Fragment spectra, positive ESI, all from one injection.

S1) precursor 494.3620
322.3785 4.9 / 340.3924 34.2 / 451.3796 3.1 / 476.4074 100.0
Composition C25H53NO6P+; not identified further. This scan alone may not settle the call. Much of the strong signal is not assigned to this ion. Retention 755 s.

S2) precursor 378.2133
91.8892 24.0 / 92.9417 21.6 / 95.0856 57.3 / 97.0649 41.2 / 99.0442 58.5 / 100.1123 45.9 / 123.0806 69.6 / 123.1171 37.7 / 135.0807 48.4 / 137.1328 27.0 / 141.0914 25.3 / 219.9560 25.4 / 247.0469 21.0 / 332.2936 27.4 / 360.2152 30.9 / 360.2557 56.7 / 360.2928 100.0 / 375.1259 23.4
By mass alone: 141.0914 C8H13O2+, 137.1328 C10H17+, 135.0807 C9H11O+, 123.1171 C9H15+, 100.1123 C6H14N+, 95.0856 C7H11+. Retention 747 s.

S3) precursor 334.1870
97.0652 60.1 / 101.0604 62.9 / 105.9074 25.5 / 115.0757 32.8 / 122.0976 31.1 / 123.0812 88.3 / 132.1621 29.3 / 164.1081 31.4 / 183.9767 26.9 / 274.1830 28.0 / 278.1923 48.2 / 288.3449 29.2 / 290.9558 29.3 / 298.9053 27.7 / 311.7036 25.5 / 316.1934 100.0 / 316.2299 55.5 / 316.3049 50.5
By mass alone: 123.0812 C8H11O+, 115.0757 C6H11O2+, 101.0604 C5H9O2+, 97.0652 C6H9O+. Retention 755 s.

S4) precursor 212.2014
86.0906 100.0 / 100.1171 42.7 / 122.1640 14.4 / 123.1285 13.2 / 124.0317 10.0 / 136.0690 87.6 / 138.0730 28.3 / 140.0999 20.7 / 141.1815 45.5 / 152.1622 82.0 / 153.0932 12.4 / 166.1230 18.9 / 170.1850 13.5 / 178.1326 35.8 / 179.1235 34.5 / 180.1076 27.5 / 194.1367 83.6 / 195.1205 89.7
Best ion formula, uncertain: C13H26NO+. Much of the strong signal is not assigned to this ion. Retention 742 s.

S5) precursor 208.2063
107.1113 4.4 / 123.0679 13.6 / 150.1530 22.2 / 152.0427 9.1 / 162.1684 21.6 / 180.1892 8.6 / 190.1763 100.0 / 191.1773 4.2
Best ion formula, uncertain: C14H26N+. Much of the strong signal is not assigned to this ion. Retention 762 s.

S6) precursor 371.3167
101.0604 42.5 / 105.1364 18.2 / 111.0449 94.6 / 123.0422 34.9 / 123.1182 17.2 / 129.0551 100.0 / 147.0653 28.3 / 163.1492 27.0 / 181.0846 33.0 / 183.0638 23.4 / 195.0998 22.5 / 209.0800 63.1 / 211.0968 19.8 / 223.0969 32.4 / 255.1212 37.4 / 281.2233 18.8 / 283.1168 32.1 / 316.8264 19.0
Composition C22H43O4+; not identified further. Retention 748 s.

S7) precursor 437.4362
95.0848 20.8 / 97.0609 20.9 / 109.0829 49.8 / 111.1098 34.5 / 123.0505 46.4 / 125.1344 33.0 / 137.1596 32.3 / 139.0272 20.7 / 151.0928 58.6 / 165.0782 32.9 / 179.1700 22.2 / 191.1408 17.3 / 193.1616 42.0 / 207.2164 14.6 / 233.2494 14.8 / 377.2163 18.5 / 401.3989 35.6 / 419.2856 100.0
Composition C29H57O2+; not identified further. This scan alone may not settle the call. Much of the strong signal is not assigned to this ion. Retention 772 s.

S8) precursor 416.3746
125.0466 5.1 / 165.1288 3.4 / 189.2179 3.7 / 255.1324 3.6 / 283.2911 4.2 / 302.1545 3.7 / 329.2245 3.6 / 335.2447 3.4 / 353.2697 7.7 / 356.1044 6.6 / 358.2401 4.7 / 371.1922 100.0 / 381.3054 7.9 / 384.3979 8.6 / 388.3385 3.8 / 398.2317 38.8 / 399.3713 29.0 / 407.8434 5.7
Best ion formula, uncertain: C24H50NO4+. Much of the strong signal is not assigned to this ion. Retention 742 s.

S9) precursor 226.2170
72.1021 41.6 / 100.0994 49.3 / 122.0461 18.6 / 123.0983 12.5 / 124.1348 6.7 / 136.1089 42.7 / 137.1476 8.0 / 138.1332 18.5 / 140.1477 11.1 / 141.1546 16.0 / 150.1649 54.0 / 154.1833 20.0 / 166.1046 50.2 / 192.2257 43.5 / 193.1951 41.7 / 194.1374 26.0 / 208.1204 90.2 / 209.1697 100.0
Best ion formula, uncertain: C14H28NO+. This scan alone may not settle the call. Much of the strong signal is not assigned to this ion. Retention 753 s.

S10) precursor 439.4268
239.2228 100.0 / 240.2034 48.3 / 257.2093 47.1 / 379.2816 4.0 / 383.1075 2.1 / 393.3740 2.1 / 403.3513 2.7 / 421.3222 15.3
Composition C27H55N2O2+; not identified further. This scan alone may not settle the call. Much of the strong signal is not assigned to this ion. Retention 768 s.

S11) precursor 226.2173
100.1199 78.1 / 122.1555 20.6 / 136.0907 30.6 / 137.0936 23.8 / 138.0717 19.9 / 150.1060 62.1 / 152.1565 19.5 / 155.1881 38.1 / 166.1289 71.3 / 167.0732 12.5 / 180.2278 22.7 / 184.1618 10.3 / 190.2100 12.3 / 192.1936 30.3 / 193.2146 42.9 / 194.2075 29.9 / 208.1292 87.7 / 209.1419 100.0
Best ion formula, uncertain: C14H28NO+. This scan alone may not settle the call. Much of the strong signal is not assigned to this ion. Retention 744 s.

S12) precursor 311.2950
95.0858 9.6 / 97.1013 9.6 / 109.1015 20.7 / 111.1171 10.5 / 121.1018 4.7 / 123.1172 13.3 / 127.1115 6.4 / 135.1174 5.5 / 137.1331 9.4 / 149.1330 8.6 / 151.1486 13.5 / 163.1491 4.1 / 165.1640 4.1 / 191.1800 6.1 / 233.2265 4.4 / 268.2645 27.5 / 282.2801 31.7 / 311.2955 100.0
Likely formula C20H38O2 ([M+H]+, ion C20H39O2+). (p = 0.83). Retention 756 s.
Fragment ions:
95.0858: C7H11+
97.1013: C7H13+
109.1015: C8H13+
111.1171: C8H15+
121.1018: C9H13+
123.1172: C9H15+
127.1115: C8H15O+
135.1174: C10H15+
137.1331: C10H17+
149.1330: C11H17+
151.1486: C11H19+
163.1491: C12H19+
165.1640: C12H21+
233.2265: C17H29+ loss of C3H10O2
311.2955: C20H39O2+ precursor

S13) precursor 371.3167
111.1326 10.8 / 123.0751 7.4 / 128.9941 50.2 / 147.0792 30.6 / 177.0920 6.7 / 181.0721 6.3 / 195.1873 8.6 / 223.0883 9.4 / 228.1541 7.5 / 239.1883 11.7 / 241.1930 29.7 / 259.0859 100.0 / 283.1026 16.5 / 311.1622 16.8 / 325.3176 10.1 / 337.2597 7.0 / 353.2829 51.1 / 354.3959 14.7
Composition C22H43O4+; not identified further. This scan alone may not settle the call. Much of the strong signal is not assigned to this ion. Retention 749 s.

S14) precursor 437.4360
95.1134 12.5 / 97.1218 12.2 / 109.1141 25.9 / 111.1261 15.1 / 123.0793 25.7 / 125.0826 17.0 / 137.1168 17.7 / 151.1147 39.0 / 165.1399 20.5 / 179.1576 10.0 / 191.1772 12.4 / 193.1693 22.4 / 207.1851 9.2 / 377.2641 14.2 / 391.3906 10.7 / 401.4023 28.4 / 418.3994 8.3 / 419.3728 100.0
Composition C29H57O2+; not identified further. This scan alone may not settle the call. Much of the strong signal is not assigned to this ion. Retention 763 s.

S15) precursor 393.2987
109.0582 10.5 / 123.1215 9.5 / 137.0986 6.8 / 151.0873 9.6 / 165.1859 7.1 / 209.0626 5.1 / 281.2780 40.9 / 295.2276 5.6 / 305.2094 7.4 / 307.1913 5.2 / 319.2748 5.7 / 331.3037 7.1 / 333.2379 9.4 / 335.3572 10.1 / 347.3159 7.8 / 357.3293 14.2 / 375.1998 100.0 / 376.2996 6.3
Best ion formula, uncertain: C22H42NaO4+. This ion alone may not settle the call. Much of the strong signal is not assigned to this ion. Retention 741 s.

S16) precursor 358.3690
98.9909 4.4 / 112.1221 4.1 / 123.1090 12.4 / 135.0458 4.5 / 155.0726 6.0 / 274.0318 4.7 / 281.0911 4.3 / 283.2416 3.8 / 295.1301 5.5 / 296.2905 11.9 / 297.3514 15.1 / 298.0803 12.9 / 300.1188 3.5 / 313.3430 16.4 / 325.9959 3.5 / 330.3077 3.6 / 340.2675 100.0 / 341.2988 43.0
Best ion formula, uncertain: C22H48NO2+. Retention 750 s.

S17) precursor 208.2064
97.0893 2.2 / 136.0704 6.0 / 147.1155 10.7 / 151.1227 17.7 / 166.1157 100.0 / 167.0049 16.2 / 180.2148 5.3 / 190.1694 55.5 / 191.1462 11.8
Best ion formula, uncertain: C14H26N+. Much of the strong signal is not assigned to this ion. Retention 752 s.

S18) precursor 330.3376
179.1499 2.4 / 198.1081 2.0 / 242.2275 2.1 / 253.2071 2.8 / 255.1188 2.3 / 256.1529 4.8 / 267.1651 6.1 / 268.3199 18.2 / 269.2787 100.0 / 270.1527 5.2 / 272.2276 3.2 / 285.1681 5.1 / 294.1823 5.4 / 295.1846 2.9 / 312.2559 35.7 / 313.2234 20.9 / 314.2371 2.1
Best ion formula, uncertain: C20H44NO2+. Much of the strong signal is not assigned to this ion. Retention 749 s.

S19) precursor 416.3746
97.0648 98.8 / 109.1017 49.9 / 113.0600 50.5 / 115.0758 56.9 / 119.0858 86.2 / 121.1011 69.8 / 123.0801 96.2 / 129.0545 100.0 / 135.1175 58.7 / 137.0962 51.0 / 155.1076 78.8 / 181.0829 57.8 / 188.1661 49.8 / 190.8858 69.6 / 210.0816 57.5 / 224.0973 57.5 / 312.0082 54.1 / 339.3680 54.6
Best ion formula, uncertain: C24H50NO4+. Class: Fatty Acyls. (p = 0.79). Retention 741 s.
Fragment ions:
97.0648: C6H9O+
109.1017: C8H13+
113.0600: C6H9O2+
115.0758: C6H11O2+
119.0858: C9H11+
121.1011: C9H13+
123.0801: C8H11O+
129.0545: C6H9O3+
135.1175: C10H15+
137.0962: C9H13O+
155.1076: C9H15O2+
188.1661: C10H22NO2+

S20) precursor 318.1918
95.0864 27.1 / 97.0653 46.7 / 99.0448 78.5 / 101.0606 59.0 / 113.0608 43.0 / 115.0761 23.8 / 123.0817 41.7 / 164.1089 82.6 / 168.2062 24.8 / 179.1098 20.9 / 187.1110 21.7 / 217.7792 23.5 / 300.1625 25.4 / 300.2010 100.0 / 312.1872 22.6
Best ion formula, uncertain: C15H28NO6+. This spectrum alone may not be enough to confirm it. Retention 758 s.

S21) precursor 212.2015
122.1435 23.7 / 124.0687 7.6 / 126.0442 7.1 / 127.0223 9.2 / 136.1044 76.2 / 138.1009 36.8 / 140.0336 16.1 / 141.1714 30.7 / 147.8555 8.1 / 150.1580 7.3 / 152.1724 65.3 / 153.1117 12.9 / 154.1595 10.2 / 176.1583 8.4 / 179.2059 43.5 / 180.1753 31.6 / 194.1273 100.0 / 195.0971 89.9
Best ion formula, uncertain: C13H26NO+. Much of the strong signal is not assigned to this ion. Retention 751 s.

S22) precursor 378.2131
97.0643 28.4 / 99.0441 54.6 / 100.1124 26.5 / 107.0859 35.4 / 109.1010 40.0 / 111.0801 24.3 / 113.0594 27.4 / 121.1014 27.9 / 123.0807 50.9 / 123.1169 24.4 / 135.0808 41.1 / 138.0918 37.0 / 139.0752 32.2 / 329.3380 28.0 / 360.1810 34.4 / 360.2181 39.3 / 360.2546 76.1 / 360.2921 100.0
Best ion formula, uncertain: C17H32NO8+. This spectrum alone may not be enough to confirm it. (p = 0.57). Retention 757 s.
Fragment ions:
97.0643: C6H9O+
99.0441: C5H7O2+
107.0859: C8H11+
109.1010: C8H13+
111.0801: C7H11O+
113.0594: C6H9O2+
121.1014: C9H13+
123.0807: C8H11O+
123.1169: C9H15+
135.0808: C9H11O+
139.0752: C8H11O2+

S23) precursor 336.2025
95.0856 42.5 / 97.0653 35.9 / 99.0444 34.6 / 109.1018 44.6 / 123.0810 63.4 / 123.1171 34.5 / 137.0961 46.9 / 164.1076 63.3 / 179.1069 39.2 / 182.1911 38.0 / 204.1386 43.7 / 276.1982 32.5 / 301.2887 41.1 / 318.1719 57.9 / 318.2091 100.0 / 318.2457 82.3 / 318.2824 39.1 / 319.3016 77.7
By mass alone: 123.1171 C9H15+, 123.0810 C8H11O+, 109.1018 C8H13+, 99.0444 C5H7O2+, 97.0653 C6H9O+, 95.0856 C7H11+. Retention 761 s.

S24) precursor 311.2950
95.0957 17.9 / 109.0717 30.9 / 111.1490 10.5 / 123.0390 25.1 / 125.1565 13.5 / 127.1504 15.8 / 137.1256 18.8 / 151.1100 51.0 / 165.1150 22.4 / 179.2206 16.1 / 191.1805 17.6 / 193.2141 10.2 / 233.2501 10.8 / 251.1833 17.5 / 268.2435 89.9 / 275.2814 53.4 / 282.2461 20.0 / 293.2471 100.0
Best ion formula, uncertain: C20H39O2+. This scan alone may not settle the call. Much of the strong signal is not assigned to this ion. Retention 756 s.

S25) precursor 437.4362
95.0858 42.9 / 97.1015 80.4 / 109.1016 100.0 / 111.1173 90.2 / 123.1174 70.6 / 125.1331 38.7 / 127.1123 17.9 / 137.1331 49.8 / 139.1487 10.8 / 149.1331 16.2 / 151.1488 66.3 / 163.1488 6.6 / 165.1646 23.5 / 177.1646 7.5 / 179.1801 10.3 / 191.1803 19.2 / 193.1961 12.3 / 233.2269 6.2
Likely formula C29H56O2 ([M+H]+, ion C29H57O2+). (p = 0.86). Retention 771 s.
Fragment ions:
95.0858: C7H11+
97.1015: C7H13+
109.1016: C8H13+
111.1173: C8H15+
123.1174: C9H15+
125.1331: C9H17+
127.1123: C8H15O+
137.1331: C10H17+
139.1487: C10H19+
149.1331: C11H17+
151.1488: C11H19+
163.1488: C12H19+
165.1646: C12H21+
177.1646: C13H21+
179.1801: C13H23+
191.1803: C14H23+
193.1961: C14H25+
233.2269: C17H29+

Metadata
Sample origin: Homo sapiens
MS platform: LTQ Orbitrap Velos
Preparation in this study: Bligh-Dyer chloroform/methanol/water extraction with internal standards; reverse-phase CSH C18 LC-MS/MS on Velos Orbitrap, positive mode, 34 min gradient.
This injection: strain: HEK293T-ACE2; time: 24 h; treatment: SARS-CoV-2 infection (USA-WA1/2020); material: cells
Dataset: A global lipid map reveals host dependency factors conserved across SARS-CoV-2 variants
